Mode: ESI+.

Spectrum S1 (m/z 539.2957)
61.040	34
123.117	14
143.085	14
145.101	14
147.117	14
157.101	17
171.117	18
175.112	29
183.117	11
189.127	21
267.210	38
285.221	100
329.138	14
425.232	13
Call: Ranked ion formulas (unconfirmed): C27H43N2O9+ (score 0.51, explains 92%). Assuming C27H43N2O9+: fragments: 425.232 C26H33O5+, 285.221 C20H29O+, 267.210 C20H27+, 189.127 C13H17O+, 183.117 C14H15+, 175.112 C12H15O+, 171.117 C13H15+, 157.101 C12H13+, 147.117 C11H15+, 145.101 C11H13+, 143.085 C11H11+, 123.117 C9H15+. tR 4.6 min.

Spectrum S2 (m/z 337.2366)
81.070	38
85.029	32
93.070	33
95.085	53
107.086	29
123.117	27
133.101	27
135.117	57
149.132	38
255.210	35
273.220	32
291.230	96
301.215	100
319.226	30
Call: C20H33O4+; most likely C20H32O4 as [M+H]+. No structure assigned. tR 4.7 min.
Peak formulas, by exact mass: 81.070 C6H9+; 85.029 C4H5O2+; 93.070 C7H9+; 95.085 C7H11+; 107.086 C8H11+; 123.117 C9H15+; 133.101 C10H13+; 135.117 C10H15+; 149.132 C11H17+ loss of C9H16O4; 255.210 C19H27+ loss of CH6O4; 273.220 C19H29O+ loss of CH2O2 + H2O; 301.215 C20H29O2+ loss of 2 H2O; 319.226 C20H31O3+ loss of H2O

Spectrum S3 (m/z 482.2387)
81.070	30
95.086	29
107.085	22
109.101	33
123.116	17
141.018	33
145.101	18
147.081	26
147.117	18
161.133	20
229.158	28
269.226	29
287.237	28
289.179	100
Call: Ranked ion formulas (unconfirmed): C24H36NO9+ (score 0.77, explains 100%). Top candidate: [M+NH4]+ of C24H32O9. Assuming C24H36NO9+: peaks explained: 289.179 C18H25O3+, 287.237 C20H31O+, 269.226 C20H29+, 229.158 C16H21O+, 161.133 C12H17+, 147.117 C11H15+, 147.081 C10H11O+, 145.101 C11H13+, 141.018 C6H5O4+, 123.116 C9H15+, 109.101 C8H13+, 107.085 C8H11+, 95.086 C7H11+, 81.070 C6H9+. tR 4.6 min.

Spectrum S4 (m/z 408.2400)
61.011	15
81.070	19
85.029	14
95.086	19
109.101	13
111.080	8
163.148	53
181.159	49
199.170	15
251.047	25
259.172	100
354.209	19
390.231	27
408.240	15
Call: Ranked ion formulas (unconfirmed): C19H38NO6S+ (score 0.66, explains 94%). Top candidate: [M+H]+ of C19H37NO6S. Assuming C19H38NO6S+: fragment formulas: 390.231 C19H36NO5S+, 354.209 C19H32NO3S+, 259.172 C14H27O2S+, 199.170 C12H23O2+, 181.159 C12H21O+, 163.148 C12H19+, 111.080 C7H11O+, 109.101 C8H13+, 95.086 C7H11+, 85.029 C4H5O2+, 81.070 C6H9+, 61.011 C2H5S+. Precursor loses H2O to 390.231, 3 H2O to 354.209. tR 4.7 min.

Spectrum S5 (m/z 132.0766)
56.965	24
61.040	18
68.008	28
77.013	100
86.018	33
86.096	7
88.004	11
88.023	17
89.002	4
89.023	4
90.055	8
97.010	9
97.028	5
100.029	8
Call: C4H10N3O2+; most likely C4H9N3O2 as [M+H]+. No structure assigned. Some main peaks are unassigned, so the spectrum may be mixed. tR 4.7 min.

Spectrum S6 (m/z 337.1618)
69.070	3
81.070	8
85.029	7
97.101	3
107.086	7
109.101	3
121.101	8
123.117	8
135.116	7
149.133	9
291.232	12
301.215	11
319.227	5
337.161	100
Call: Ion formula C16H26NaO6+; adduct and structure open. This ion alone may not settle the call. tR 4.7 min.
Peak formulas, by exact mass: 69.070 C5H9+; 81.070 C6H9+; 85.029 C4H5O2+; 97.101 C7H13+; 107.086 C8H11+; 109.101 C8H13+; 121.101 C9H13+; 123.117 C9H15+; 135.116 C10H15+; 149.133 C11H17+ loss of C5H9NaO6; 337.161 C16H26NaO6+ (precursor)

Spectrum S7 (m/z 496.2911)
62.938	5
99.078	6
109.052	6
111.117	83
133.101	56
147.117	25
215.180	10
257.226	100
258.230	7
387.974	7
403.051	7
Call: Ranked ion formulas (unconfirmed): C26H42NO8+ (score 0.28, explains 74%). Small ions: 147.117 C11H15+, 133.101 C10H13+, 111.117 C8H15+. tR 5.9 min.

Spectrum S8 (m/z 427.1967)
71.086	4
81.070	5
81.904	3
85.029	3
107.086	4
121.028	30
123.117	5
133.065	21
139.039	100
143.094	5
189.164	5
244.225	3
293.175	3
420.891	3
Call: Tentative composition C21H31O9+. tR 5.2 min.
Ranked candidates for C21H30O9 [M+H]+: 10% CCCCCCCCOC(=O)c1ccc(OC2OC(C(=O)O)C(O)C(O)C2O)cc1 (in silico); 90% something else
Peak formulas, by exact mass: 71.086 C5H11+; 81.070 C6H9+; 107.086 C8H11+; 121.028 C7H5O2+; 123.117 C9H15+; 133.065 C9H9O+; 139.039 C7H7O3+; 189.164 C14H21+

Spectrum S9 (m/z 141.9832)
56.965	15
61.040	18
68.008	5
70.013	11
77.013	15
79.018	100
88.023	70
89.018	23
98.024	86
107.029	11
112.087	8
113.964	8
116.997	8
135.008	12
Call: Small ions: 79.018 C5H3O+. tR 5.5 min.

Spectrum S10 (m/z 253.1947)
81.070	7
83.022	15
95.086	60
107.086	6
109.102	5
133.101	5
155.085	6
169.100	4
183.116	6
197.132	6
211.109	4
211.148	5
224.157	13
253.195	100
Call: Tentative composition C19H25+. tR 6.1 min.
Peak formulas, by exact mass: 81.070 C6H9+ loss of C13H16; 95.086 C7H11+ loss of C12H14; 107.086 C8H11+ loss of C11H14; 109.102 C8H13+ loss of C11H12; 133.101 C10H13+ loss of C9H12; 155.085 C12H11+ loss of C7H14; 183.116 C14H15+ loss of C5H10; 197.132 C15H17+ loss of C4H8; 211.148 C16H19+ loss of C3H6; 224.157 C17H20+•; 253.195 C19H25+ (precursor)

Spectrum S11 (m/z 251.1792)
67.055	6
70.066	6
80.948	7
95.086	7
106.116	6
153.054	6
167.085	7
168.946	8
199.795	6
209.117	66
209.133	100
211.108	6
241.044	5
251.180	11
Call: Precursor loses C3H6 to 209.133. Small ions: 95.086 C7H11+, 67.055 C5H7+. tR 5.3 min.

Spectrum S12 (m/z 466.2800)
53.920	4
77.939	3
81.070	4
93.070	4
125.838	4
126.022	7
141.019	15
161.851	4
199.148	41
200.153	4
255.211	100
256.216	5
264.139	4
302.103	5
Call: Tentative composition C25H40NO7+. tR 5.6 min.
Peak formulas, by exact mass: 141.019 C6H5O4+; 199.148 C15H19+; 255.211 C19H27+

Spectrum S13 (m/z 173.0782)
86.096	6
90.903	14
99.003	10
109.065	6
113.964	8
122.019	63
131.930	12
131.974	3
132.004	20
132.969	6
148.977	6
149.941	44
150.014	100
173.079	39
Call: Tentative composition C6H14NaO4+. The call may need more than this one scan. Some main peaks are unassigned, so the spectrum may be mixed. tR 5.2 min.

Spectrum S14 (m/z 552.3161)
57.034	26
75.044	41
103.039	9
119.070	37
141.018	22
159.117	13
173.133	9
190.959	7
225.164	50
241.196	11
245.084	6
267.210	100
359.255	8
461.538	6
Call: Small ions: 159.117 C12H15+, 119.070 C5H11O3+, 103.039 C4H7O3+, 75.044 C3H7O2+, 57.034 C3H5O+. tR 5.9 min.

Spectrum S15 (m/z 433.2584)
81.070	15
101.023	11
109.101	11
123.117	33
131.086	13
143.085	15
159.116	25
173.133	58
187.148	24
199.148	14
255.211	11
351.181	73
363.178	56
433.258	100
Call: Ranked ion formulas (unconfirmed): C25H37O6+ (score 0.84, explains 100%). Top candidate: [M+H]+ of C25H36O6. Assuming C25H37O6+: peaks explained: 363.178 C20H27O6+, 351.181 C19H27O6+, 255.211 C19H27+, 199.148 C15H19+, 187.148 C14H19+, 173.133 C13H17+, 159.116 C12H15+, 143.085 C11H11+, 131.086 C10H11+, 123.117 C9H15+, 109.101 C8H13+, 101.023 C4H5O3+, 81.070 C6H9+. tR 5.9 min.

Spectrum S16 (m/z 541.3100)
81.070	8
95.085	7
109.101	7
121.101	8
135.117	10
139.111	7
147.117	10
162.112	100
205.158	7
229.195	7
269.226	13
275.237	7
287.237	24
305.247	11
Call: Ranked ion formulas (unconfirmed): C27H45N2O9+ (score 0.18, explains 100%). Small ions: 162.112 C7H16NO3+, 147.117 C11H15+, 135.117 C10H15+, 121.101 C9H13+, 109.101 C8H13+, 95.085 C7H11+, 81.070 C6H9+. tR 4.8 min.

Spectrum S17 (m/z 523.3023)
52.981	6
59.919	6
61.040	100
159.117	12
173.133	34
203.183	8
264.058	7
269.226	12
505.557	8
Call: Small ions: 173.133 C13H17+, 159.117 C12H15+. tR 5.8 min.

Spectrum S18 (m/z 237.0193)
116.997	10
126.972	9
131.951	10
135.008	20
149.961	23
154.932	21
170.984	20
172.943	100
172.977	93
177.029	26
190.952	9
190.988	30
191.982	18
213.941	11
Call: Reads as inorganic or metal-containing ion. tR 7.4 min.

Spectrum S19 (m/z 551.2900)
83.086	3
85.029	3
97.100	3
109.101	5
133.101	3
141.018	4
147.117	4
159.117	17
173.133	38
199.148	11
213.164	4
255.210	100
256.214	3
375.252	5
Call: Ranked ion formulas (unconfirmed): C35H39N2O4+ (score 0.30, explains 88%). Small ions: 173.133 C13H17+, 159.117 C12H15+. tR 5.5 min.

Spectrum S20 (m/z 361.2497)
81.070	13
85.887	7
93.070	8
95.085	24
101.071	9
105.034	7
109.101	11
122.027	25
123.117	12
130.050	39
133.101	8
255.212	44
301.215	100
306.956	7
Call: Ranked ion formulas (unconfirmed): C21H33N2O3+ (score 0.09, explains 73%). Small ions: 133.101 C10H13+, 130.050 C5H8NO3+, 123.117 C9H15+, 109.101 C8H13+, 101.071 C4H9N2O+, 95.085 C7H11+, 93.070 C7H9+, 81.070 C6H9+. tR 5.0 min.

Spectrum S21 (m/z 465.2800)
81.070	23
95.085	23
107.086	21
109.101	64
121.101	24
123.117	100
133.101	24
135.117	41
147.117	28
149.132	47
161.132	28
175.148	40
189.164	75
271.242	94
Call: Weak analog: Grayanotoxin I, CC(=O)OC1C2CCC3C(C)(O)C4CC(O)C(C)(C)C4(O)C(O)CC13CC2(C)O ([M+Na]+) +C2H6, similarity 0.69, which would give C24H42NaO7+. Ranked ion formulas (unconfirmed): C21H41N2O9+ (score 0.30, explains 100%). Small ions: 161.132 C12H17+, 149.132 C11H17+, 147.117 C11H15+, 135.117 C10H15+, 133.101 C10H13+, 123.117 C9H15+, 121.101 C9H13+, 109.101 C8H13+, 107.086 C8H11+, 95.085 C7H11+, 81.070 C6H9+. tR 6.1 min.

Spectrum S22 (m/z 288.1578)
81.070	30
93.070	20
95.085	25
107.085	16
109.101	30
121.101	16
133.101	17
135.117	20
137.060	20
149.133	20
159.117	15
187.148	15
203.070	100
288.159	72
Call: Tentative composition C17H22NO3+. This scan alone may not settle the call. tR 4.6 min.
Peak formulas, by exact mass: 81.070 C6H9+; 93.070 C7H9+ loss of C10H13NO3; 95.085 C7H11+ loss of C10H11NO3; 107.085 C8H11+ loss of C9H11NO3; 109.101 C8H13+ loss of C9H9NO3; 121.101 C9H13+ loss of C8H9NO3; 133.101 C10H13+ loss of C7H9NO3; 135.117 C10H15+ loss of C7H7NO3; 137.060 C8H9O2+ loss of C9H13NO; 149.133 C11H17+ loss of C6H5NO3; 159.117 C12H15+ loss of C5H7NO3; 187.148 C14H19+ loss of C3H3NO3; 203.070 C12H11O3+ loss of C5H11N; 288.159 C17H22NO3+ (precursor)

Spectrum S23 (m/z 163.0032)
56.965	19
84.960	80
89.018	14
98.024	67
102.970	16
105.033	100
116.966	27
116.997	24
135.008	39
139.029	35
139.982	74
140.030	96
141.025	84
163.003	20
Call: Precursor loses CO to 135.008, CH2O2 to 116.997. Small ions: 98.024 C4H4NO2+. tR 5.1 min.

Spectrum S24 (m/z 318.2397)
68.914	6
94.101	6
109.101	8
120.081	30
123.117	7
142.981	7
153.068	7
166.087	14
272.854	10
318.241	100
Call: Small ions: 123.117 C9H15+, 109.101 C8H13+. tR 5.8 min.

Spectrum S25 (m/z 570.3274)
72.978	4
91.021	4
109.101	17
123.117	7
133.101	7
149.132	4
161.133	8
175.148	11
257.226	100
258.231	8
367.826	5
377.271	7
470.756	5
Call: Tentative composition C29H48NO10+. tR 5.7 min.
Peak formulas, by exact mass: 109.101 C8H13+; 123.117 C9H15+; 133.101 C10H13+; 149.132 C11H17+; 161.133 C12H17+; 175.148 C13H19+; 257.226 C19H29+

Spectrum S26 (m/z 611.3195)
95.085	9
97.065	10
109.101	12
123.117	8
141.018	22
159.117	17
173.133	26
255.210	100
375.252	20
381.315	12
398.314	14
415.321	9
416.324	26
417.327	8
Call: Small ions: 173.133 C13H17+, 159.117 C12H15+, 123.117 C9H15+, 109.101 C8H13+, 97.065 C6H9O+, 95.085 C7H11+. tR 4.8 min.

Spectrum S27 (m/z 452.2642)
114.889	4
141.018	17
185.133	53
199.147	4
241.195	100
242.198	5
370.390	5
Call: Tentative composition C24H38NO7+. tR 5.4 min.
Peak formulas, by exact mass: 141.018 C6H5O4+; 185.133 C14H17+; 199.147 C15H19+; 241.195 C18H25+

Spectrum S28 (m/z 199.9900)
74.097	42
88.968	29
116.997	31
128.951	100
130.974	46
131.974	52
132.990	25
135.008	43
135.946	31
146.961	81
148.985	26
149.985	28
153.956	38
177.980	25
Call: No annotation. tR 5.7 min.

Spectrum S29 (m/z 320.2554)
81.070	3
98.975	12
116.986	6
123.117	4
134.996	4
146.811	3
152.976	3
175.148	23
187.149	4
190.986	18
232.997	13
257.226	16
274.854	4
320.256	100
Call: Small ions: 123.117 C9H15+, 81.070 C6H9+. tR 5.9 min.

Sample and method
Sample origin: Homo sapiens
Instrument: Q Exactive
Preparation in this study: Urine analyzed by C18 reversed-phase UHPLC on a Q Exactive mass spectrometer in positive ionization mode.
Clinical group: healthy
Material: urine
Method: C18 RP-UHPLC positive mode, Q Exactive
Title: SEED Grants - - Urine
MassIVE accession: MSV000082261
